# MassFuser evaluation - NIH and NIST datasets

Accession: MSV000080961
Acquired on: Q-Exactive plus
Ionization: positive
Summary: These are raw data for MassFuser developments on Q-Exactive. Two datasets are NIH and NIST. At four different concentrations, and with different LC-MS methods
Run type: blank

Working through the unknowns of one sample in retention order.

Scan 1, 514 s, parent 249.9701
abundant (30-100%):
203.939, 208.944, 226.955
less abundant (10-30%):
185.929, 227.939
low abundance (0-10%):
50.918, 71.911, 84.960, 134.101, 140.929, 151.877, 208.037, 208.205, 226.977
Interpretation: Reads as inorganic or metal-containing ion. Estimated probability 0.80.

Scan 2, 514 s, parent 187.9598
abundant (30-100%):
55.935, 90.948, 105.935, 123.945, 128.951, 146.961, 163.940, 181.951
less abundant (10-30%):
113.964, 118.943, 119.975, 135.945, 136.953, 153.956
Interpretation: Reads as inorganic or metal-containing ion. Estimated probability 0.80.

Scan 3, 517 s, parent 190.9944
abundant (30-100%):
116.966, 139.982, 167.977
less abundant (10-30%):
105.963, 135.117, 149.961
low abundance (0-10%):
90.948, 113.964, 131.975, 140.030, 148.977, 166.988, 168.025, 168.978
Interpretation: Reads as inorganic or metal-containing ion. Estimated probability 0.80.

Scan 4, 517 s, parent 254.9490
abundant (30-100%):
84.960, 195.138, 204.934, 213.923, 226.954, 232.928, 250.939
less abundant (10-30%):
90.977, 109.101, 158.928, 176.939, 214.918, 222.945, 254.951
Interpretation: Reads as inorganic or metal-containing ion. Estimated probability 0.80.

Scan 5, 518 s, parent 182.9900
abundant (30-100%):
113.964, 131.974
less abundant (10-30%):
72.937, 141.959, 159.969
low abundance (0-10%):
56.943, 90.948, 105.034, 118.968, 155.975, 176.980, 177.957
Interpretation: Reads as inorganic or metal-containing ion. Estimated probability 0.80.

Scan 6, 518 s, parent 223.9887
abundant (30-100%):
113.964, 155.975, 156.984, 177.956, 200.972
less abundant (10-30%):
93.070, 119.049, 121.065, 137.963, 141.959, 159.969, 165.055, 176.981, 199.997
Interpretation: Reads as inorganic or metal-containing ion. Estimated probability 0.80.

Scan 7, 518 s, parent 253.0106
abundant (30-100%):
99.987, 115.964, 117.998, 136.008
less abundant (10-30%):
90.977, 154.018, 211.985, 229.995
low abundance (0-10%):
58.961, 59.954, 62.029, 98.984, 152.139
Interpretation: Tentative formulas, best first: C10H9N2O2S2+ (score 0.51, explains 63%). Top candidate: [M+H]+ of C10H8N2O2S2. Assuming C10H9N2O2S2+: fragment formulas: 211.985 C8H6NO2S2+, 117.998 C3H4NO2S+, 115.964 C3H2NS2+, 99.987 C3H2NOS+.

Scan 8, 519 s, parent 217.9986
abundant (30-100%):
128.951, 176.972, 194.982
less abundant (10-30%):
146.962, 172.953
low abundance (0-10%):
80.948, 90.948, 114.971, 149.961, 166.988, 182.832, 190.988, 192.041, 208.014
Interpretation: Reads as inorganic or metal-containing ion. Estimated probability 0.80.

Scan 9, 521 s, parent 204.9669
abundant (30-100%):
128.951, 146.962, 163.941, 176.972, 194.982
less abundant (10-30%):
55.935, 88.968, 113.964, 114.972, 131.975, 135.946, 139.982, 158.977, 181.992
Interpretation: Reads as inorganic or metal-containing ion. Estimated probability 0.80.

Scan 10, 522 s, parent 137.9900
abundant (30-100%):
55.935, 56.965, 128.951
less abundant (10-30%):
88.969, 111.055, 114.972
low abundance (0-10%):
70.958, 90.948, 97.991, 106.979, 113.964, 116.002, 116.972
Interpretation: Reads as inorganic or metal-containing ion. Estimated probability 0.80.

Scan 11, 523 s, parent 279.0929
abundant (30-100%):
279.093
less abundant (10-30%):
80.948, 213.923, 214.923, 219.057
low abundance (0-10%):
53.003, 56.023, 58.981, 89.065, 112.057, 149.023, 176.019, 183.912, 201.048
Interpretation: Ion formula probably C18H16OP+. A better scan would help confirm this.

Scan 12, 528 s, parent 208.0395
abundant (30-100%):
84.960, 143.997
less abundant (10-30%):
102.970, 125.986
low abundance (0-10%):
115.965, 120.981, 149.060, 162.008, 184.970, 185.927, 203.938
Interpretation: Probably not a sample metabolite as such: calcium adduct ion, CaC7H10N3O2+. Estimated probability 0.80.

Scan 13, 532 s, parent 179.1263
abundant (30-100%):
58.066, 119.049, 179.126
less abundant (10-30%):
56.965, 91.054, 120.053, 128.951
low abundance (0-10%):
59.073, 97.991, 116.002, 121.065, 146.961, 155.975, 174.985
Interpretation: Ion formula C11H16NO+; adduct and structure open. The selected precursor is its M+1 isotope peak. Estimated probability 0.98.

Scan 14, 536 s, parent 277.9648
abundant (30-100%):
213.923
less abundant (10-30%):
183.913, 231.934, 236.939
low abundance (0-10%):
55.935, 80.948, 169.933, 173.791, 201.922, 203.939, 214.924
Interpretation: Reads as inorganic or metal-containing ion. Estimated probability 0.80.

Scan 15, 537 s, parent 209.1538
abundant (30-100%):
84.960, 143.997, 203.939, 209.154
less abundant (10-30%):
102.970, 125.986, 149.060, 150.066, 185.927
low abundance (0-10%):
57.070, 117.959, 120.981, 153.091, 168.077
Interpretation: Ion formula probably C13H21O2+. This spectrum alone may not be enough to confirm it. Some main peaks are unassigned, so the spectrum may be mixed.

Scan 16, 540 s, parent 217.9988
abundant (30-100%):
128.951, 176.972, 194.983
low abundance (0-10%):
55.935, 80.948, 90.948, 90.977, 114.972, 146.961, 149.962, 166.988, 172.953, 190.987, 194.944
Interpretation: Reads as inorganic or metal-containing ion. Estimated probability 0.80.

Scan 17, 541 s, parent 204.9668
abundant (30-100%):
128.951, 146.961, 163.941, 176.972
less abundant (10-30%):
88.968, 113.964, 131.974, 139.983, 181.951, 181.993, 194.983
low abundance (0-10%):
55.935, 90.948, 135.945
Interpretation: Reads as inorganic or metal-containing ion. Estimated probability 0.80.

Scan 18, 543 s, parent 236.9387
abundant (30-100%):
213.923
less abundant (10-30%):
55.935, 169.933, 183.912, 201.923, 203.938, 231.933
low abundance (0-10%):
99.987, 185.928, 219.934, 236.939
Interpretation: Reads as inorganic or metal-containing ion. Estimated probability 0.80.

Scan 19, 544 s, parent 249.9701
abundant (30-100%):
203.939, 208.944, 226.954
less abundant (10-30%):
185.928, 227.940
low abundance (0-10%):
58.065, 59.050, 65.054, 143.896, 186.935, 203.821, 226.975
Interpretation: Reads as inorganic or metal-containing ion. Estimated probability 0.80.

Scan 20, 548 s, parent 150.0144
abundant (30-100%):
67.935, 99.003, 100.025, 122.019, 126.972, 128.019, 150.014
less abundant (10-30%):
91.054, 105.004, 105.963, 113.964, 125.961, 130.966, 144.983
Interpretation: Neutral losses: CO to 122.019.

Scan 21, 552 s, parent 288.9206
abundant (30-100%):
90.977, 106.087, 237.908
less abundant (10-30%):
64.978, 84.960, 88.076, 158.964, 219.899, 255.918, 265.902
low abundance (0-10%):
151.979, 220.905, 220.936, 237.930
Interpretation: Reads as inorganic or metal-containing ion. Estimated probability 0.80.

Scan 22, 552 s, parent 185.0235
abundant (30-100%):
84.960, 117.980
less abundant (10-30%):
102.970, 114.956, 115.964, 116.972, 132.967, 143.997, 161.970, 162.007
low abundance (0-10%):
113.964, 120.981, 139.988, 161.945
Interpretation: Reads as inorganic or metal-containing ion. Estimated probability 0.80.

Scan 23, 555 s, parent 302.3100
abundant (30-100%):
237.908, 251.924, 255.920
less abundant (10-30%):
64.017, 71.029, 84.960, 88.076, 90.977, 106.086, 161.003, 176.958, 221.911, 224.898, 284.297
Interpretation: Neutral losses: H2O to 284.297.

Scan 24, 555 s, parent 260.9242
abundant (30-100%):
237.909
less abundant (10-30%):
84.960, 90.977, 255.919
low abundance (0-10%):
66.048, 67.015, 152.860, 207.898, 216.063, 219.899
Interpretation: Reads as inorganic or metal-containing ion. Estimated probability 0.80.

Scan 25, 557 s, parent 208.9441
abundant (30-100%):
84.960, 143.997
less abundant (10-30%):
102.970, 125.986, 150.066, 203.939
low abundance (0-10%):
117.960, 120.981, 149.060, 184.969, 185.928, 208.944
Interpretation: Reads as inorganic or metal-containing ion. Estimated probability 0.80.

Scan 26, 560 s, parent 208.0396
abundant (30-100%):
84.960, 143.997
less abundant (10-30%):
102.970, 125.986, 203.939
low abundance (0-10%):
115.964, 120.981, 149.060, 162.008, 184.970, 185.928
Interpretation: Probably not a sample metabolite as such: calcium adduct ion, CaC7H10N3O2+. Estimated probability 0.80.

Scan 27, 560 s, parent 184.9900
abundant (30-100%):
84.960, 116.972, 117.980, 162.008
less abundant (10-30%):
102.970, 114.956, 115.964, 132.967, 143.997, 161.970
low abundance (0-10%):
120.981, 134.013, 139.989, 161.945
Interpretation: Reads as inorganic or metal-containing ion. Estimated probability 0.80.

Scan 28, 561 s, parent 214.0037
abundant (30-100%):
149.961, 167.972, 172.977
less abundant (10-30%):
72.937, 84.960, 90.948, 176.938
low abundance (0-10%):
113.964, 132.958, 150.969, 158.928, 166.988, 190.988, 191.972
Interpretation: Reads as inorganic or metal-containing ion. Estimated probability 0.80.

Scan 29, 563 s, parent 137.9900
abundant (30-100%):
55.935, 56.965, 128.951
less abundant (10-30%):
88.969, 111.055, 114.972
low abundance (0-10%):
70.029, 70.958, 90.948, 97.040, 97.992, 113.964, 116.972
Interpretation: Reads as inorganic or metal-containing ion. Estimated probability 0.80.
